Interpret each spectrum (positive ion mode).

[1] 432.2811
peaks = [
    (89.060, 1.00, "C4H9O2+"),
    (133.086, 0.72, "C6H13O3+"),
    (415.254, 0.69, "C18H39O10+ (NH3 lost)"),
    (177.112, 0.23, "C8H17O4+"),
    (432.282, 0.15, "precursor"),
    (221.138, 0.04, "C10H21O5+"),
    (87.045, 0.04, "C4H7O2+")
]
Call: Likely Nonaethylene glycol, OCCOCCOCCOCCOCCOCCOCCOCCOCCO (C18H38O10, [M+NH4]+). Likely class: Organooxygen compounds. (p = 0.88). Elutes at 8.1 min.
Chance of each structure for C18H38O10 [M+NH4]+: 0.88 Nonaethylene glycol, OCCOCCOCCOCCOCCOCCOCCOCCOCCO; 0.12 other

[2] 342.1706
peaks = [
    (342.170, 1.00, "precursor"),
    (297.112, 0.29, "C18H17O4+ (C2H7N lost)"),
    (58.066, 0.18, "C3H8N+"),
    (265.086, 0.18, "C17H13O3+ (C3H11NO lost)"),
    (299.128, 0.04, "C18H19O4+ (C2H5N lost)"),
    (139.039, 0.03, "C7H7O3+"),
    (282.089, 0.03, "C17H14O4+•"),
    (237.091, 0.02, "C16H13O2+")
]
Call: Composition C20H24NO4+; not identified further. Likely class: Aporphines. (p = 1.00). Elutes at 8.0 min.
Chance of each structure for C20H23NO4 [M+H]+: 0.30 Magnoflorine, COc1cc2c3c(c1[O-])-c1c(ccc(OC)c1O)CC3[N+](C)(C)CC2; 0.70 other

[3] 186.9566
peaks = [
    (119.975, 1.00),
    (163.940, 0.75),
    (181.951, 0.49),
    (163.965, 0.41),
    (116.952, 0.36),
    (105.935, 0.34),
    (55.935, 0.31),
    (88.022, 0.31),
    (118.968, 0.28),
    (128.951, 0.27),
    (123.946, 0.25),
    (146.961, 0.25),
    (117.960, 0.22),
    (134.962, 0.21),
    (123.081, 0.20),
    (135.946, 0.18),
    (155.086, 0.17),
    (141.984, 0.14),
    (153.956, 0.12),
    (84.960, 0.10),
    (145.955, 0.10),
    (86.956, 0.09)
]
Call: Reads as inorganic or metal-containing ion. (p = 0.80). Elutes at 7.7 min.

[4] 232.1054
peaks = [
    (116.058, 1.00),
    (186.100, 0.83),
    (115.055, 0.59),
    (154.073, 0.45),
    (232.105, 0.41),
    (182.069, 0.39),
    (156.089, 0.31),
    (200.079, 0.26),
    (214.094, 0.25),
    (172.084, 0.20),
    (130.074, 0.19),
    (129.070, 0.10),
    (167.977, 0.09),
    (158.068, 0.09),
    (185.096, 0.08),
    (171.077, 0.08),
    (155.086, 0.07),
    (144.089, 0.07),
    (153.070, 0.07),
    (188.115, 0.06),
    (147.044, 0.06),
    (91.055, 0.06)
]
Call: Composition C14H15O3+; not identified further. What was isolated is the M+1 isotope of that ion. Elutes at 7.8 min.

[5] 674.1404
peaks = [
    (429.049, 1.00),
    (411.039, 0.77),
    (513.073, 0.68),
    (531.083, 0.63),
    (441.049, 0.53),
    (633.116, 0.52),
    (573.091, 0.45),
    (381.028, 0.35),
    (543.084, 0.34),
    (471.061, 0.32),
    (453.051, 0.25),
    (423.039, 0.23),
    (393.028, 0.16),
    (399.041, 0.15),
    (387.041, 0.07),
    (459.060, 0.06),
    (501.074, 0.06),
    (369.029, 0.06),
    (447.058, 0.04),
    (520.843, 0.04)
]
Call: Ranked ion formulas (unconfirmed): C21H33NNaO22+ (score 0.15, explains 96%). Neutral losses: C8H13NO5 to 471.061. Elutes at 8.1 min.

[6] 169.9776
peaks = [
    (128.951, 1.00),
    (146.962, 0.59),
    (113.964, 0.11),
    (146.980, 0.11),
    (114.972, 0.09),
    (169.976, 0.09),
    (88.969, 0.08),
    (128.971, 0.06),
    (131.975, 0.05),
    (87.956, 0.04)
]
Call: Reads as inorganic or metal-containing ion. (p = 0.80). Elutes at 7.8 min.

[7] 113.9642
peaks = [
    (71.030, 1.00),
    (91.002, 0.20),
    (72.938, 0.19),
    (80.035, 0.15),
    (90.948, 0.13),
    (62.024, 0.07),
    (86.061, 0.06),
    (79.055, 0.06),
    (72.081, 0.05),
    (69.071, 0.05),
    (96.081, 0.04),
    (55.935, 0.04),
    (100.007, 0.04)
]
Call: No annotation. Elutes at 7.9 min.

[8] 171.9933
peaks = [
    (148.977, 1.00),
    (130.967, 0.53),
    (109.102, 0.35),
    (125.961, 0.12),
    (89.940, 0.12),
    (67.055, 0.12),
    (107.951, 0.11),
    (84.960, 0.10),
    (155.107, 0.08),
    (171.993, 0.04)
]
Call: Reads as inorganic or metal-containing ion. (p = 0.80). Elutes at 7.8 min.

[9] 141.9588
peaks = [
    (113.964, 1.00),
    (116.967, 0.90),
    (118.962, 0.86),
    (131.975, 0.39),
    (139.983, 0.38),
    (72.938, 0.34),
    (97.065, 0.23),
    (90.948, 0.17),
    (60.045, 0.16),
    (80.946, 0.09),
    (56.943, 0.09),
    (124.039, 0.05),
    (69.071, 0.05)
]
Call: Reads as inorganic or metal-containing ion. (p = 0.80). Elutes at 7.7 min.

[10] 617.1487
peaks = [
    (617.149, 1.00, "precursor"),
    (599.138, 0.42, "C27H28NaO14+ (H2O lost)"),
    (581.127, 0.13),
    (497.107, 0.12, "C23H22NaO11+"),
    (479.095, 0.11, "C23H20NaO10+"),
    (509.106, 0.10, "C24H22NaO11+"),
    (527.118, 0.05),
    (563.117, 0.04),
    (437.084, 0.02, "C21H18NaO9+"),
    (521.107, 0.02),
    (491.099, 0.02, "C26H19O10+"),
    (377.064, 0.02, "C19H14NaO7+"),
    (407.075, 0.02, "C20H16NaO8+"),
    (461.085, 0.02),
    (431.074, 0.02)
]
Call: Likely Vicenin 2, O=c1cc(-c2ccc(O)cc2)oc2c(C3OC(CO)C(O)C(O)C3O)c(O)c(C3OC(CO)C(O)C(O)C3O)c(O)c12 (C27H30O15, [M+Na]+). Likely class: Flavonoids. (p = 0.83). Elutes at 8.1 min.
Chance of each structure for C27H30O15 [M+Na]+: 0.83 Vicenin 2, O=c1cc(-c2ccc(O)cc2)oc2c(C3OC(CO)C(O)C(O)C3O)c(O)c(C3OC(CO)C(O)C(O)C3O)c(O)c12; 0.04 O=c1c(-c2ccc(O)cc2)coc2c(C3OC(CO)C(O)C(O)C3O)c(O)c(C3OC(CO)C(O)C(O)C3O)c(O)c12; 0.13 other

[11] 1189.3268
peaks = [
    (595.167, 1.00),
    (457.114, 0.47, "C23H21O10+"),
    (577.155, 0.42),
    (379.082, 0.30, "C21H15O7+"),
    (325.071, 0.26, "C18H13O6+"),
    (409.092, 0.20, "C22H17O8+"),
    (427.103, 0.19, "C22H19O9+"),
    (559.146, 0.16),
    (439.102, 0.15, "C23H19O9+"),
    (541.135, 0.14),
    (421.092, 0.13, "C23H17O8+"),
    (481.114, 0.13, "C25H21O10+"),
    (337.071, 0.13, "C19H13O6+"),
    (475.124, 0.12, "C23H23O11+"),
    (511.125, 0.12, "C26H23O11+"),
    (523.124, 0.12),
    (403.081, 0.11, "C23H15O7+"),
    (355.082, 0.10, "C19H15O7+"),
    (391.083, 0.10, "C22H15O7+"),
    (295.060, 0.09, "C17H11O5+"),
    (499.125, 0.09, "C25H23O11+"),
    (349.070, 0.09, "C20H13O6+")
]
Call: Composition C54H61O30+; not identified further. (p = 0.99). Elutes at 8.1 min.

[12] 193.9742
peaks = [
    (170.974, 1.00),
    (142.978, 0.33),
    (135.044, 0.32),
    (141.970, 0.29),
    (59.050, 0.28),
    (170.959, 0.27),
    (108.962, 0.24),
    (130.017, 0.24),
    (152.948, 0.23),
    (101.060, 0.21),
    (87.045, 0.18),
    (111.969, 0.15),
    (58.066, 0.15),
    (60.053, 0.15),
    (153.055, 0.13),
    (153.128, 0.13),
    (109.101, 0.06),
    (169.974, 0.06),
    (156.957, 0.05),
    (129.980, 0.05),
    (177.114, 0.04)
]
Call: No annotation. Elutes at 7.8 min.

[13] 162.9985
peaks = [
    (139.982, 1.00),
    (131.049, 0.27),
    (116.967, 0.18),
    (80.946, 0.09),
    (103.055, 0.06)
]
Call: Reads as inorganic or metal-containing ion. (p = 0.80). Elutes at 7.8 min.

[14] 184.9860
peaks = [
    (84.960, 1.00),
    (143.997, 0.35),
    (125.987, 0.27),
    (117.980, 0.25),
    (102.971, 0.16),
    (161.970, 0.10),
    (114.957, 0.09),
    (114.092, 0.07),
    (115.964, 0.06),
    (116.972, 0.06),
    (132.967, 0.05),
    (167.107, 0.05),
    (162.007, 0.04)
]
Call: Reads as inorganic or metal-containing ion. (p = 0.80). Elutes at 7.9 min.

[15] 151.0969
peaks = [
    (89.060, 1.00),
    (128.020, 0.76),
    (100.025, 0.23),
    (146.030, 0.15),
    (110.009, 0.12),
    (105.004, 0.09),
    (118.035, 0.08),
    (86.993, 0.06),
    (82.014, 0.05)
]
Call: Likely Triethylene glycol, OCCOCCOCCO (C6H14O4, [M+H]+). Some main peaks are unassigned, so the spectrum may be mixed. Elutes at 7.9 min.

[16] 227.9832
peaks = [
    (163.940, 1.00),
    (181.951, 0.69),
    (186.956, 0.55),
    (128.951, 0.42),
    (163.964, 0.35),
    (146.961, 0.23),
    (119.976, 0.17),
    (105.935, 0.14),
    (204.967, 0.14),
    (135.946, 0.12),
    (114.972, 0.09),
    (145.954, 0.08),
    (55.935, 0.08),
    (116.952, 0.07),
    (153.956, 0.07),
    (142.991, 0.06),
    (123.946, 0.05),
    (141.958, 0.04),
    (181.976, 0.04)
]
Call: Reads as inorganic or metal-containing ion. (p = 0.80). Elutes at 7.9 min.

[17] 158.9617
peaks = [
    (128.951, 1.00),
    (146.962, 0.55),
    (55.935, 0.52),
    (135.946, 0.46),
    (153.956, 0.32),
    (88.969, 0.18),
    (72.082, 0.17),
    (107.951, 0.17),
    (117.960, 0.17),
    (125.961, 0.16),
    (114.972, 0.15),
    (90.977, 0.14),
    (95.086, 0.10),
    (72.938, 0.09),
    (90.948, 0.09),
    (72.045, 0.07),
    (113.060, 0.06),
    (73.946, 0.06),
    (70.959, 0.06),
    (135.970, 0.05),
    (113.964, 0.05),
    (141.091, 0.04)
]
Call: Reads as inorganic or metal-containing ion. (p = 0.80). Elutes at 8.0 min.

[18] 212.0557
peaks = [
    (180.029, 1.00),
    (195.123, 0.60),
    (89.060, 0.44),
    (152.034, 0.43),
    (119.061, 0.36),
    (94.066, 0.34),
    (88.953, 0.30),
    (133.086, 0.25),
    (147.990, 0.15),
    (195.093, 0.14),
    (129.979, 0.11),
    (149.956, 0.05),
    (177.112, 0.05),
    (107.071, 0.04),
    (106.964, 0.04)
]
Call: Tentative composition C9H10NO5+. Elutes at 8.0 min.

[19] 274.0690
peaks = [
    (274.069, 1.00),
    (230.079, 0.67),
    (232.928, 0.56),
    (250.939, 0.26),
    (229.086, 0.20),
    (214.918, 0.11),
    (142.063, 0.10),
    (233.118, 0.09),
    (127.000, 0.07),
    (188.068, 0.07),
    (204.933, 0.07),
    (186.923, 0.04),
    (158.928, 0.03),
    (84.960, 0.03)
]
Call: [M+Na]+ of C12H13NO5; best candidate, uncertain: n-carboxyacetyl-d-phenylalanine, O=C(O)CC(=O)NC(Cc1ccccc1)C(=O)O. Elutes at 8.2 min.

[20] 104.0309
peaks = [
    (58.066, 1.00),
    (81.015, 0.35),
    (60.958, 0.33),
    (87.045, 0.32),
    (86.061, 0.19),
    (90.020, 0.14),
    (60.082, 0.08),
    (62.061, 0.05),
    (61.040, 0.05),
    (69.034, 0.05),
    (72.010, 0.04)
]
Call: Not annotated. Elutes at 7.7 min.

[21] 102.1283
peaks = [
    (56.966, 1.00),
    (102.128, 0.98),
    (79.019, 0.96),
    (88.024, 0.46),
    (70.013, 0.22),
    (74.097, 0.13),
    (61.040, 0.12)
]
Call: Tentative composition C6H16N+. This spectrum alone may not be enough to confirm it. Some main peaks are unassigned, so the spectrum may be mixed. Elutes at 8.0 min.

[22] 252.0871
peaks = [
    (206.081, 1.00, "C11H12NO3+ (CH2O2 lost)"),
    (120.081, 0.48, "C8H10N+ phenylalanine immonium"),
    (188.071, 0.27, "C11H10NO2+ (CH2O2 + H2O lost)"),
    (146.060, 0.07, "C9H8NO+")
]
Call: Likely n-carboxyacetyl-d-phenylalanine, O=C(O)CC(=O)NC(Cc1ccccc1)C(=O)O (C12H13NO5, [M+H]+). Likely class: Carboxylic acids and derivatives. (p = 0.75). Elutes at 8.2 min.
Chance of each structure for C12H13NO5 [M+H]+: 0.75 n-carboxyacetyl-d-phenylalanine, O=C(O)CC(=O)NC(Cc1ccccc1)C(=O)O; 0.25 other

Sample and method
Source: Piper sarmentosum
MS platform: Q Exactive
Study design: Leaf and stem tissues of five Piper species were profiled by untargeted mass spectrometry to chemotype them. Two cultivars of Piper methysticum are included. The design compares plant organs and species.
Material: stem
Title: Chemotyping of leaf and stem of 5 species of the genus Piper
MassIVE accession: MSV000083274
